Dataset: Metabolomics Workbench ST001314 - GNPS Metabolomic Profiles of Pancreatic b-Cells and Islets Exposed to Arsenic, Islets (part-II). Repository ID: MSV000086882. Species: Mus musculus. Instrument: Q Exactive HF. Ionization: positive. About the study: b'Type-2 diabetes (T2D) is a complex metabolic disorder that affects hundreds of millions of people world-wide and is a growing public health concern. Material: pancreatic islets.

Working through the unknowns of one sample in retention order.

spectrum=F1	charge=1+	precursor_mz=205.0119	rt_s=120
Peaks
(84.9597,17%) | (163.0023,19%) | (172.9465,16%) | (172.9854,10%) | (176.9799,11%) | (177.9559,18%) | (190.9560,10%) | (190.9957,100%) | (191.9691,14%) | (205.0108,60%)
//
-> Reads as inorganic or metal-containing ion. Confidence 0.80.

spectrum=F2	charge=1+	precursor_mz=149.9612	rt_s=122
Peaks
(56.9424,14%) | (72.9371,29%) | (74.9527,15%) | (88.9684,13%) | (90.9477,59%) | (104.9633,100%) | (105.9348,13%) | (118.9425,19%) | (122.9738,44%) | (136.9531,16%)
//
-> Reads as inorganic or metal-containing ion. Confidence 0.80.

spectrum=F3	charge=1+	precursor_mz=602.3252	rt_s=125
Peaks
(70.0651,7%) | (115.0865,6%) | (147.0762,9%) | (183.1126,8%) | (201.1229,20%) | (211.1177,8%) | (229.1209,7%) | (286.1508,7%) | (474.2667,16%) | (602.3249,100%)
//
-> Tentatively CC(NC(=O)C(NC(=O)C(N)CCC(=O)O)C(C)C)C(=O)NC(CCCN=C(N)N)C(=O)NC(CCC(N)=O)C(=O)O or a related isomer (C24H43N9O9, [M+H]+). Confidence 0.51.

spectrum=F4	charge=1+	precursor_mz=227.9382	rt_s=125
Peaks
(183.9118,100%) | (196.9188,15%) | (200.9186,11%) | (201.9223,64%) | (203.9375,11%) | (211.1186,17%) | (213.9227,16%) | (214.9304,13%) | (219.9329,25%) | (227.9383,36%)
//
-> Reads as inorganic or metal-containing ion. Confidence 0.80.

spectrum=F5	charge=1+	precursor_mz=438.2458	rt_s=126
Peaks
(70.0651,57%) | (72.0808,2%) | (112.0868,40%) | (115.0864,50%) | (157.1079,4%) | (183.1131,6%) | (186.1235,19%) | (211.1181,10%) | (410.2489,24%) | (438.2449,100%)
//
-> Ion formula probably C19H32N7O5+. Confidence 0.51.

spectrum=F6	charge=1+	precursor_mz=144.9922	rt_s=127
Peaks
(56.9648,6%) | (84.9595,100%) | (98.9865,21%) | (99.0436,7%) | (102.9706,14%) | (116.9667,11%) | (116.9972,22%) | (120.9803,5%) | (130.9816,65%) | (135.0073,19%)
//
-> Reads as inorganic or metal-containing ion. Confidence 0.80.

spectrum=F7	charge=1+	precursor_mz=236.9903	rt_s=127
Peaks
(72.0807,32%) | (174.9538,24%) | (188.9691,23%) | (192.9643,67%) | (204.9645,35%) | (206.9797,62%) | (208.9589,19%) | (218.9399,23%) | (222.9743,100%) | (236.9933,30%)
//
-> Reads as inorganic or metal-containing ion. Confidence 0.80.

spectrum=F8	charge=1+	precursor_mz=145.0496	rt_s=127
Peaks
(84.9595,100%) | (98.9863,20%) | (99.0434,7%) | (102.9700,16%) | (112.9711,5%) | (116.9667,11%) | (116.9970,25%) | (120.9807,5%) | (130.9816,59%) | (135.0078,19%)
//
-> Ion formula probably C6H9O4+. Some main peaks are unassigned, so the spectrum may be mixed.
